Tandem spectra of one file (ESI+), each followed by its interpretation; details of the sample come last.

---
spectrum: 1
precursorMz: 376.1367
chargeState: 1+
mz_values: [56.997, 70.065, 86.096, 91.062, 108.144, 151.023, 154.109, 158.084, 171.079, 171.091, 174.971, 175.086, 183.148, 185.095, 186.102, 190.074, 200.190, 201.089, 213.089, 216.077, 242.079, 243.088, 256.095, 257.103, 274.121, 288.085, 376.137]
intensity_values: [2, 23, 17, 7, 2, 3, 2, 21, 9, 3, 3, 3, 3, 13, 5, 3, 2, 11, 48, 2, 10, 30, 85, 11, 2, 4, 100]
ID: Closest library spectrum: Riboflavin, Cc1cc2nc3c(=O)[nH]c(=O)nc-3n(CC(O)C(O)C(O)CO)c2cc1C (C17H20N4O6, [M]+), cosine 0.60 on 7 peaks; too weak to name it. Low-mass fragments fit 86.096 C5H12N+, 70.065 C4H8N+. Often a marker: 86.096 (leucine or isoleucine immonium), 70.065 (proline immonium); isomers are possible. Observed at 4.4 min.

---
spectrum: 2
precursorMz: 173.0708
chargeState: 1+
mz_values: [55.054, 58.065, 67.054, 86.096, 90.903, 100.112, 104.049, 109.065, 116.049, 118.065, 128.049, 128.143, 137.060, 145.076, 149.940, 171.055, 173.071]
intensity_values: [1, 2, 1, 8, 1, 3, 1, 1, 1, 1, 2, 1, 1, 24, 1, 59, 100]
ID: Composition C10H9N2O+; not identified further. Observed at 4.4 min.

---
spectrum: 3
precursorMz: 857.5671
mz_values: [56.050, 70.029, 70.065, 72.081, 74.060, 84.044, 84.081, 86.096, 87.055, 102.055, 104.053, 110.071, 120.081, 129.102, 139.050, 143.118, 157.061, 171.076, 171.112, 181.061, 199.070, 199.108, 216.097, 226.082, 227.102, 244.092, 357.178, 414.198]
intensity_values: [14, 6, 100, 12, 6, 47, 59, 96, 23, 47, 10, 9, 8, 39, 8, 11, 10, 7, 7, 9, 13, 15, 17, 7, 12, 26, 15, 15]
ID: Low-mass fragments fit 171.112 C8H15N2O2+, 171.076 C7H11N2O3+, 157.061 C6H9N2O3+, 143.118 C7H15N2O+, 139.050 C6H7N2O2+, 129.102 C6H13N2O+, 120.081 C8H10N+, 110.071 C5H8N3+, 102.055 C4H8NO2+, 87.055 C3H7N2O+, 86.096 C5H12N+, 84.081 C5H10N+, 84.044 C4H6NO+, 74.060 C3H8NO+, 72.081 C4H10N+, 70.065 C4H8N+, 70.029 C3H4NO+, 56.050 C3H6N+. Often a marker: 86.096 (leucine or isoleucine immonium), 84.081 (lysine or pipecolate immonium), 84.044 (glutamate or glutamine fragment); isomers are possible. Observed at 4.4 min.

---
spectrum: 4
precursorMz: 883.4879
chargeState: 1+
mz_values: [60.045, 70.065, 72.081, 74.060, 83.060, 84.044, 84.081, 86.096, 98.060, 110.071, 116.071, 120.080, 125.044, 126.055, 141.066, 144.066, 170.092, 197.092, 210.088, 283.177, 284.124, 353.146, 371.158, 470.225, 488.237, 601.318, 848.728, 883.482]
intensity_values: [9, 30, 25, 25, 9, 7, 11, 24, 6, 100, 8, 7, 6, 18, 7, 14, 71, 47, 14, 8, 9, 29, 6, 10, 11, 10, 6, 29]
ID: Low-mass fragments fit 170.092 C7H12N3O2+, 141.066 C6H9N2O2+, 126.055 C6H8NO2+, 120.080 C8H10N+, 116.071 C5H10NO2+, 110.071 C5H8N3+, 98.060 C5H8NO+, 86.096 C5H12N+, 84.081 C5H10N+, 84.044 C4H6NO+, 83.060 C4H7N2+, 74.060 C3H8NO+, 72.081 C4H10N+, 70.065 C4H8N+, 60.045 C2H6NO+. Often a marker: 110.071 (histidine immonium), 86.096 (leucine or isoleucine immonium), 70.065 (proline immonium); isomers are possible. Observed at 4.4 min.

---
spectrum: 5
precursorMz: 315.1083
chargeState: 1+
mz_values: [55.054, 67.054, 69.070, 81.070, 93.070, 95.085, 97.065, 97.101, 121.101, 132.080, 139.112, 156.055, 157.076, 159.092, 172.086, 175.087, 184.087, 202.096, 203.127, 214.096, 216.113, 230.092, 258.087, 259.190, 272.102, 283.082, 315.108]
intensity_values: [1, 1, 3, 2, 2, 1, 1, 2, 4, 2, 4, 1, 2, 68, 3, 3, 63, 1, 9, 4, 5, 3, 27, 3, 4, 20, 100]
ion: [null, null, null, null, null, null, null, null, null, null, null, null, null, "C10H11N2+", "C10H10N3+", "C10H11N2O+", "C11H10N3+", null, null, "C12H12N3O+", "C12H14N3O+", "C12H12N3O2+", "C13H12N3O3+", null, "C14H14N3O3+", "C14H11N4O3+", "precursor"]
ID: Ion formula probably C15H15N4O4+. (p = 0.60). Observed at 4.5 min.

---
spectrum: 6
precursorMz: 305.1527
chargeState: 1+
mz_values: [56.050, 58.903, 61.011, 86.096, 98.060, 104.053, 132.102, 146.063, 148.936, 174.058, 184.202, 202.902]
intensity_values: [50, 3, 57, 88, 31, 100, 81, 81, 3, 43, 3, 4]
ion: ["C3H6N+", null, "C2H5S+", "C5H12N+", "C5H8NO+", "C4H10NS+", "C6H14NO2+", "C6H12NOS+", null, "C7H12NO2S+", null, null]
ID: [M+H]+ of C13H24N2O4S; a weak lead is N-acetyl-methionyl-leucine, CSCCC(NC(C)=O)C(=O)NC(CC(C)C)C(=O)O or something close to it. Likely class: Carboxylic acids and derivatives. (p = 0.51). Observed at 4.6 min.
Possible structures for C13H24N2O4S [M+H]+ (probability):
  N-acetyl-methionyl-leucine, CSCCC(NC(C)=O)C(=O)NC(CC(C)C)C(=O)O (0.42)
  N-acetyl-methionyl-isoleucine, CCC(C)C(NC(=O)C(CCSC)NC(C)=O)C(=O)O (0.10)
  other (0.48)

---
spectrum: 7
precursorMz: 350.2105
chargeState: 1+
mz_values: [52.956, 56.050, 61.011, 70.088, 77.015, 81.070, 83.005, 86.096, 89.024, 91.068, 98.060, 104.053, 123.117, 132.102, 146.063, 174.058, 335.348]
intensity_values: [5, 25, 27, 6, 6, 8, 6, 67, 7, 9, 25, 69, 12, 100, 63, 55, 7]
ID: Formula candidates: C15H32N3O4S+ (81% of fragment height). Top candidate: [M+H]+ of C15H31N3O4S. Assuming C15H32N3O4S+: main product ions: 174.058 C7H12NO2S+, 146.063 C6H12NOS+, 132.102 C6H14NO2+, 123.117 C9H15+, 104.053 C4H10NS+, 98.060 C5H8NO+, 89.024 C3H5O3+, 86.096 C5H12N+, 81.070 C6H9+, 61.011 C2H5S+, 56.050 C3H6N+. Observed at 4.6 min.

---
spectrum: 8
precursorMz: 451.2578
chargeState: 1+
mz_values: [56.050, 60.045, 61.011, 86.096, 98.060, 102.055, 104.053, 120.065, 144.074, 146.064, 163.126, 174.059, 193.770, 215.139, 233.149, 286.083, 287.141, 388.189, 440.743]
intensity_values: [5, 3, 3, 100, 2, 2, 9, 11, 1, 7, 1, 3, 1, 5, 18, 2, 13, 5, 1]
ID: Formula candidates: C19H39N4O6S+ (90% of fragment height). Low-mass fragments fit 120.065 C4H10NO3+, 86.096 C5H12N+. Often a marker: 86.096 (leucine or isoleucine immonium); isomers are possible. Observed at 4.6 min.

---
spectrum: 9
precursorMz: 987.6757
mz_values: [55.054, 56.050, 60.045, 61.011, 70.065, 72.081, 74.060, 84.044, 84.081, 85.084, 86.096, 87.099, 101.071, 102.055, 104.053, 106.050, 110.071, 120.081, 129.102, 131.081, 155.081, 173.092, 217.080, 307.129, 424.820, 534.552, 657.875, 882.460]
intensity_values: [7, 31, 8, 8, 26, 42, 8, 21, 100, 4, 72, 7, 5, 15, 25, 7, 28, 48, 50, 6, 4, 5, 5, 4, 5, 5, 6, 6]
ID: Low-mass fragments fit 131.081 C5H11N2O2+, 129.102 C6H13N2O+, 120.081 C8H10N+, 110.071 C5H8N3+, 106.050 C3H8NO3+, 102.055 C4H8NO2+, 101.071 C4H9N2O+, 86.096 C5H12N+, 84.081 C5H10N+, 84.044 C4H6NO+, 74.060 C3H8NO+, 72.081 C4H10N+, 70.065 C4H8N+, 60.045 C2H6NO+, 56.050 C3H6N+, 55.054 C4H7+. Often a marker: 120.081 (phenylalanine immonium), 110.071 (histidine immonium), 86.096 (leucine or isoleucine immonium); isomers are possible. Observed at 4.7 min.

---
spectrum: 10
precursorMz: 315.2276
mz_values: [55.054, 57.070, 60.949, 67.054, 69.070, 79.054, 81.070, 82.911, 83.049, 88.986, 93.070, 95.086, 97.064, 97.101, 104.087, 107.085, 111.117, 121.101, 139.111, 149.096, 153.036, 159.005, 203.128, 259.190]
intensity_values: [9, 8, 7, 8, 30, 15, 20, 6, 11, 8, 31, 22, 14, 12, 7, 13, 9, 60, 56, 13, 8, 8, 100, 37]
ion: ["C4H7+", "C4H9+", null, "C5H7+", "C5H9+", "C6H7+", "C6H9+", null, "C5H7O+", "C2HO4+", "C7H9+", "C7H11+", "C6H9O+", "C7H13+", null, "C8H11+", "C8H15+", "C9H13+", "C9H15O+", "C10H13O+", null, null, "C10H19O4+", "C14H27O4+"]
ID: Ion formula probably C16H31N2O4+. Another ion of the same compound would help confirm this. (p = 0.54). Observed at 4.7 min.

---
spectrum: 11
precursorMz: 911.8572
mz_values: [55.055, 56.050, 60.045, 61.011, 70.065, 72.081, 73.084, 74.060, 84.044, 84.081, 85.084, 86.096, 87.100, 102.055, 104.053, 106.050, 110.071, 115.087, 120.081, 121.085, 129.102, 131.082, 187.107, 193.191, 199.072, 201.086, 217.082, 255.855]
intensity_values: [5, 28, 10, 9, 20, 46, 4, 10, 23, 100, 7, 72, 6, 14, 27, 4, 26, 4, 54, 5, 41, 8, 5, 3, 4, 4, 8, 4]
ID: Low-mass fragments fit 131.082 C5H11N2O2+, 129.102 C6H13N2O+, 120.081 C8H10N+, 110.071 C5H8N3+, 102.055 C4H8NO2+, 86.096 C5H12N+, 84.081 C5H10N+, 84.044 C4H6NO+, 74.060 C3H8NO+, 72.081 C4H10N+, 70.065 C4H8N+, 60.045 C2H6NO+, 56.050 C3H6N+. Often a marker: 120.081 (phenylalanine immonium), 110.071 (histidine immonium), 86.096 (leucine or isoleucine immonium); isomers are possible. Observed at 4.7 min.

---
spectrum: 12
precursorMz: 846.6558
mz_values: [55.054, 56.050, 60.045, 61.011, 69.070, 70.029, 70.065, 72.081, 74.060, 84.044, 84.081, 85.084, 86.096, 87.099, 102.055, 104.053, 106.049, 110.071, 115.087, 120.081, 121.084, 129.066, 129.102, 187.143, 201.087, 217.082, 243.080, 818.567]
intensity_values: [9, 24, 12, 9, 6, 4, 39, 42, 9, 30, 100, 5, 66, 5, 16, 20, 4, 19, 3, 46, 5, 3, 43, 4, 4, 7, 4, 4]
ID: Low-mass fragments fit 129.102 C6H13N2O+, 120.081 C8H10N+, 110.071 C5H8N3+, 102.055 C4H8NO2+, 86.096 C5H12N+, 84.081 C5H10N+, 84.044 C4H6NO+, 74.060 C3H8NO+, 72.081 C4H10N+, 70.065 C4H8N+, 69.070 C5H9+, 60.045 C2H6NO+, 56.050 C3H6N+, 55.054 C4H7+. Often a marker: 120.081 (phenylalanine immonium), 110.071 (histidine immonium), 86.096 (leucine or isoleucine immonium); isomers are possible. Observed at 4.7 min.

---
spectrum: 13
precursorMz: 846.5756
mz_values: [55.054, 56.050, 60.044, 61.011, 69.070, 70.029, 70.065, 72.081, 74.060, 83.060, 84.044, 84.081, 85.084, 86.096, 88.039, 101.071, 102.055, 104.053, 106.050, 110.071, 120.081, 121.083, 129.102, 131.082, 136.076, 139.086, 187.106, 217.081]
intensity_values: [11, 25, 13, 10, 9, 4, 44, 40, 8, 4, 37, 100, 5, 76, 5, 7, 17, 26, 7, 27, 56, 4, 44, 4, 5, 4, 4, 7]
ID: Low-mass fragments fit 136.076 C8H10NO+, 129.102 C6H13N2O+, 120.081 C8H10N+, 110.071 C5H8N3+, 106.050 C3H8NO3+, 102.055 C4H8NO2+, 101.071 C4H9N2O+, 86.096 C5H12N+, 84.081 C5H10N+, 84.044 C4H6NO+, 74.060 C3H8NO+, 72.081 C4H10N+, 70.065 C4H8N+, 69.070 C5H9+, 60.044 C2H6NO+, 56.050 C3H6N+, 55.054 C4H7+. Often a marker: 120.081 (phenylalanine immonium), 110.071 (histidine immonium), 86.096 (leucine or isoleucine immonium); isomers are possible. Observed at 4.7 min.

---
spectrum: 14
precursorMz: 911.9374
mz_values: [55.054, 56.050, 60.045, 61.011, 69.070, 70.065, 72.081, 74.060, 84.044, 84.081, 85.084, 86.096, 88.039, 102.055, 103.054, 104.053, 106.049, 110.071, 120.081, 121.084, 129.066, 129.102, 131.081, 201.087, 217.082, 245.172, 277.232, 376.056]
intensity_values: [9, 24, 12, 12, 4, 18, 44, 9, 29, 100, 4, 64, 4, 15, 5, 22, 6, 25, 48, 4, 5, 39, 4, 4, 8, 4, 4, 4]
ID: Low-mass fragments fit 129.102 C6H13N2O+, 120.081 C8H10N+, 110.071 C5H8N3+, 102.055 C4H8NO2+, 86.096 C5H12N+, 84.081 C5H10N+, 84.044 C4H6NO+, 74.060 C3H8NO+, 72.081 C4H10N+, 70.065 C4H8N+, 60.045 C2H6NO+, 56.050 C3H6N+, 55.054 C4H7+. Often a marker: 120.081 (phenylalanine immonium), 110.071 (histidine immonium), 86.096 (leucine or isoleucine immonium); isomers are possible. Observed at 4.7 min.

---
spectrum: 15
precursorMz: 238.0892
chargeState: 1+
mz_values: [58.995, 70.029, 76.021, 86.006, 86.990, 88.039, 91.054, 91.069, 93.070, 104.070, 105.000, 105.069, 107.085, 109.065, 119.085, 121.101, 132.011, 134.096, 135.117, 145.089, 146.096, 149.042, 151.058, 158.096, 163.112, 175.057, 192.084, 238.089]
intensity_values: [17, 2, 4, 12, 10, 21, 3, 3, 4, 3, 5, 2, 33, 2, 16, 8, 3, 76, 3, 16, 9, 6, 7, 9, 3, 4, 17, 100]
ion: ["C2H3S+", null, "C2H6NS+", "C3H4NS+", "C3H3OS+", "C3H6NO2+", null, null, "C7H9+", null, "C3H5O2S+", null, "C8H11+", null, "C9H11+", "C9H13+", "C4H6NO2S+", "C9H12N+", null, "C10H11N+•", "C10H12N+", "C9H9S+", "C9H11S+", "C11H12N+", "C11H15O+", "C11H11S+", "C11H14NS+", "precursor"]
ID: [M+H]+ of C12H15NO2S; a weak lead is 2-(3,4-dimethylphenyl)-1,3-thiazolidine-4-carboxylic acid, Cc1ccc(C2NC(C(=O)O)CS2)cc1C or something close to it. Likely class: Carboxylic acids and derivatives. (p = 0.51). Observed at 4.7 min.
Possible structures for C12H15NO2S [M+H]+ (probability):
  2-(3,5-dimethylphenyl)-1,3-thiazolidine-4-carboxylic acid, Cc1cc(C)cc(C2NC(C(=O)O)CS2)c1 (0.30)
  2-(3,4-dimethylphenyl)-1,3-thiazolidine-4-carboxylic acid, Cc1ccc(C2NC(C(=O)O)CS2)cc1C (0.27)
  2-(2,5-dimethylphenyl)-1,3-thiazolidine-4-carboxylic acid, Cc1ccc(C)c(C2NC(C(=O)O)CS2)c1 (0.03)
  other (0.40)

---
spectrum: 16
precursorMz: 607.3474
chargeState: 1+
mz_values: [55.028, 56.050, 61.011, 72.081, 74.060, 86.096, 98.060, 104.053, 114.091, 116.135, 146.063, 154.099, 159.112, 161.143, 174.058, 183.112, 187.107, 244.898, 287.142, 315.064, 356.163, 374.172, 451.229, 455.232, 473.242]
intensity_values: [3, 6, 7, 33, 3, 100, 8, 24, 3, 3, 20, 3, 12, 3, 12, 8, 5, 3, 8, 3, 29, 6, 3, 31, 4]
ion: [null, "C3H6N+", "C2H5S+", "C4H10N+", null, "C5H12N+", "C5H8NO+", "C4H10NS+", null, null, "C6H12NOS+", null, "C7H15N2O2+", null, "C7H12NO2S+", "C9H15N2O2+", "C8H15N2O3+", null, "C13H23N2O3S+", null, "C16H26N3O4S+", null, null, "C23H37NO6S+•", "C21H37N4O6S+"]
ID: Likely formula C26H47N5O8S ([M+NH4]+, ion C26H51N6O8S+). (p = 0.83). Observed at 4.7 min.
Possible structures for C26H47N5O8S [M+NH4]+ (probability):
  CSCCC(NC(C)=O)C(=O)NC(CC(C)C)C(=O)NC(CO)C(=O)NC(C(=O)NC(C(=O)O)C(C)C)C(C)C (in silico) (0.11)
  other (0.89)

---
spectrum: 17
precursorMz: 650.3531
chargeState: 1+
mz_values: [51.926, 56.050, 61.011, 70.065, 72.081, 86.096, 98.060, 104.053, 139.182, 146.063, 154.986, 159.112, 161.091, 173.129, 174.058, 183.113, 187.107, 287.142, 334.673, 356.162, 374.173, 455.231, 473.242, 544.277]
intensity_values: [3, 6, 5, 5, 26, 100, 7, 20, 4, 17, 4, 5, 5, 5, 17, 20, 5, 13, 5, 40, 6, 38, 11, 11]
ion: [null, "C3H6N+", "C2H5S+", "C4H8N+", "C4H10N+", "C5H12N+", "C5H8NO+", "C4H10NS+", null, "C6H12NOS+", null, "C7H15N2O2+", null, "C8H17N2O2+", "C7H12NO2S+", "C9H15N2O2+", "C8H15N2O3+", null, null, "C20H18N7+", "C16H28N3O5S+", null, "C21H37N4O6S+", null]
ID: Likely formula C27H48N6O9S ([M+NH4]+, ion C27H52N7O9S+). (p = 0.81). Observed at 4.7 min.
Possible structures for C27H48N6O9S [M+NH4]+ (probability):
  CSCCC(NC(C)=O)C(=O)NC(CC(C)C)C(=O)NC(CO)C(=O)NC(C(=O)NC(C)C(=O)NC(C)C(=O)O)C(C)C (in silico) (0.14)
  other (0.86)

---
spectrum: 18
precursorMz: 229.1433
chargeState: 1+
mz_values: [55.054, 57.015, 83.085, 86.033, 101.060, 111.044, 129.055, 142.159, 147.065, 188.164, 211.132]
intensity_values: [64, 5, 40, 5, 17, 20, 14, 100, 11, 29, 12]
ion: ["C4H7+", null, "C6H11+", null, "C5H9O2+", "C6H7O2+", "C6H9O3+", null, "C6H11O4+", null, "C12H19O3+"]
ID: Ion formula probably C12H21O4+. (p = 0.70). Observed at 4.8 min.

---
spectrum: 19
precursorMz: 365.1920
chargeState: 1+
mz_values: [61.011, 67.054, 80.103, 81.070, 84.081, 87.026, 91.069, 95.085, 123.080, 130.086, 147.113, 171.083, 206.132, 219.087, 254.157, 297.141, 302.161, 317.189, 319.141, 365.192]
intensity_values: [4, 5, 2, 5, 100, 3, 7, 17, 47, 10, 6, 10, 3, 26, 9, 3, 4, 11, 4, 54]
ion: [null, "C5H7+", null, "C6H9+", "C5H10N+", null, null, "C7H11+", "C8H11O+", "C6H12NO2+", "C6H15N2O2+", "C9H15OS+", null, "C10H19OS2+", "C14H24NOS+", null, null, "C15H29N2O3S+", null, "precursor"]
ID: Likely formula C16H32N2O3S2 ([M+H]+, ion C16H33N2O3S2+). Likely class: Carboxylic acids and derivatives. (p = 0.76). Observed at 4.8 min.
Possible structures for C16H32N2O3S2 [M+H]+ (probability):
  CSCCC(CCCCC(=O)NCCCCC(N)C(=O)O)SC (in silico) (0.18)
  other (0.82)

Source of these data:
Sample origin: Mus musculus
Mass spectrometer: Q Exactive
Study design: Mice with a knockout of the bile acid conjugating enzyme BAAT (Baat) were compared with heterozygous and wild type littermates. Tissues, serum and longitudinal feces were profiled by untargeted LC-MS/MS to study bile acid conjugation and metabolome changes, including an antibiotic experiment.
Extract: 70% methanol
Material: kidney
Genotype: wild type
Project: BAAT knockout mouse metabolome
